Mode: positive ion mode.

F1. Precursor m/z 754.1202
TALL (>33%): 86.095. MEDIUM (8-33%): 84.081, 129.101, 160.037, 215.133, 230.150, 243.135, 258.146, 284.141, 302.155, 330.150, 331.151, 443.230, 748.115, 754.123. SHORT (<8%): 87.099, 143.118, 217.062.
By mass alone: 86.095 C5H12N+, 84.081 C5H10N+. Often a marker: 86.095 (leucine or isoleucine immonium); isomers are possible. tR 316 s.

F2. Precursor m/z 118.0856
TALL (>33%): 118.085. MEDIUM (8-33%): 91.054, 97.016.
Tentative composition C5H12NO2+. A better scan would help confirm this. tR 82 s.

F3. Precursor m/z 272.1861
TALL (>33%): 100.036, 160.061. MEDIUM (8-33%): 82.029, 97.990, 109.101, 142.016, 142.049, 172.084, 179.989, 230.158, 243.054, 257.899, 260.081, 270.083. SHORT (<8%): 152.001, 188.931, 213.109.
Tentative composition C14H26NO4+. Some main peaks are unassigned, so the spectrum may be mixed. tR 267 s.

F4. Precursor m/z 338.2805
TALL (>33%): 338.281 [C19H36N3O2+ precursor]. MEDIUM (8-33%): 226.156 [C11H20N3O2+ (C8H16 lost)]. SHORT (<8%): 116.069 [C5H10NO2+], 125.108 [C7H13N2+], 137.111, 140.066, 142.085 [C7H12NO2+ (C12H24N2 lost)], 143.088, 153.125, 154.133 [C8H16N3+ (C11H20O2 lost)], 166.134 [C9H16N3+ (C10H20O2 lost)], 167.140, 198.125, 227.136, 227.159, 254.221 [C14H28N3O+ (C5H8O lost)], 331.127, 333.838.
Tentative composition C19H36N3O2+. tR 198 s.

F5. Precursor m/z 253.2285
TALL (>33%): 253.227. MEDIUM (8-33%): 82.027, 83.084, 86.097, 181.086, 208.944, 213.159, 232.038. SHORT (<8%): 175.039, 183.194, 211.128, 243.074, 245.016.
By mass alone: 86.097 C5H12N+, 83.084 C6H11+. Often a marker: 86.097 (leucine or isoleucine immonium); isomers are possible. tR 332 s.

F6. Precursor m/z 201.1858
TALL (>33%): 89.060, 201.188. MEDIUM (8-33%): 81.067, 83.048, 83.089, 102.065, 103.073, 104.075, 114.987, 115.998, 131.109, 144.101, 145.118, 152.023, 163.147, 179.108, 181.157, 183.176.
Losses from the precursor: H2O to 183.176. By mass alone: 89.060 C4H9O2+. Often a marker: 89.060 (polyethylene glycol unit); isomers are possible. tR 312 s.

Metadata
Species: Staphylococcus haemolyticus
MS platform: maXis 4G
Preparation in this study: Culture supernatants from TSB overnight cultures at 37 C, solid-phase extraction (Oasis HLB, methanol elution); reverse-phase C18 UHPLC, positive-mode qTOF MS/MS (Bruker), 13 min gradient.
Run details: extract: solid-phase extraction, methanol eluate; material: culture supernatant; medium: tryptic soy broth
Title: AMG Bloom Attack
